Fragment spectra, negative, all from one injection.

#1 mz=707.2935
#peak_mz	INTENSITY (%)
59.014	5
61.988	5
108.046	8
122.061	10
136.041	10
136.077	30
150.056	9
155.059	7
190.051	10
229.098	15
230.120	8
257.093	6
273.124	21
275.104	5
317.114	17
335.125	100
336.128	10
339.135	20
Fragments with one fitting formula: 136.077 C8H10NO-, 122.061 C7H8NO-, 108.046 C6H6NO-. CE 27.5.

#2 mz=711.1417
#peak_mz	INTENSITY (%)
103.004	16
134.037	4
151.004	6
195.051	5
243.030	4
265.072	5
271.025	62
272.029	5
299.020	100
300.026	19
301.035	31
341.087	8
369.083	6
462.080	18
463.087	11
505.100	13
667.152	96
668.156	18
The ion is C30H31O20-. CE 27.5.

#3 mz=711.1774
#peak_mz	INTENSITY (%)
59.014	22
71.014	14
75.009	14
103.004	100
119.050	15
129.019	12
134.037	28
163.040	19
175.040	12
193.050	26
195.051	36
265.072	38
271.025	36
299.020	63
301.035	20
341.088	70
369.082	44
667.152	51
Ion formula probably C31H35O19-. Estimated probability 0.88. CE 27.5.
Fragment ions: 667.152 C29H31O18- loss of C2H4O | 195.051 C6H11O7- | 193.050 C10H9O4- | 163.040 C9H7O3- | 134.037 C8H6O2-• | 129.019 C5H5O4- | 119.050 C8H7O- | 103.004 C3H3O4- | 75.009 C2H3O3- | 71.014 C3H3O2- | 59.014 C2H3O2-

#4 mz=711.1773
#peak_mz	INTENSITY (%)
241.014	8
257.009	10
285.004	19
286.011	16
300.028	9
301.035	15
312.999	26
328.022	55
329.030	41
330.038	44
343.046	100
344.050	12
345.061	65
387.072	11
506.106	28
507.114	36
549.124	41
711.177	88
C31H35O19-; most likely C31H36O19 as [M-H]-. No structure assigned. CE 27.5.

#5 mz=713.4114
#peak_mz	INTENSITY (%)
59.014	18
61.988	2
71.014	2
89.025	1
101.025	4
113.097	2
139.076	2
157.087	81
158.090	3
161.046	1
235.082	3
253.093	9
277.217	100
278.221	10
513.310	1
Ion formula probably C37H61O13-. CE 27.5.

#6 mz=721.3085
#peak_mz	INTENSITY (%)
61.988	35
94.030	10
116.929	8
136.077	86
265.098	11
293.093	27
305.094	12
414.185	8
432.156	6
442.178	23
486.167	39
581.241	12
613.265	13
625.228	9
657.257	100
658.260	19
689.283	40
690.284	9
Fragments with one fitting formula: 136.077 C8H10NO-, 94.030 C5H4NO-. CE 27.5.

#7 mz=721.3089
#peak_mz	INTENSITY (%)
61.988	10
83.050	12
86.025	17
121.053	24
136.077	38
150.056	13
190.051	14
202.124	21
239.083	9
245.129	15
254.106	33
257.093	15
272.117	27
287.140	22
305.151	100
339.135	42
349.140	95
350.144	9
Fragments with one fitting formula: 150.056 C8H8NO2-, 136.077 C8H10NO-, 86.025 C3H4NO2-, 83.050 C5H7O-. CE 27.5.

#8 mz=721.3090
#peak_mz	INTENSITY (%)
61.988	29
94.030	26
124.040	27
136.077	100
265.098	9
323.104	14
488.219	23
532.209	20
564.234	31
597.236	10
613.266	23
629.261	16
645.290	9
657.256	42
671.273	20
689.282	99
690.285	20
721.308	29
Fragments with one fitting formula: 136.077 C8H10NO-, 124.040 C6H6NO2-, 94.030 C5H4NO-. CE 27.5.

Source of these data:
Study organism: Sedum alfredii
Acquired on: Q Exactive
Title: Reference metabolome of Sedum alfredii, several tissues, redundant spectra removed
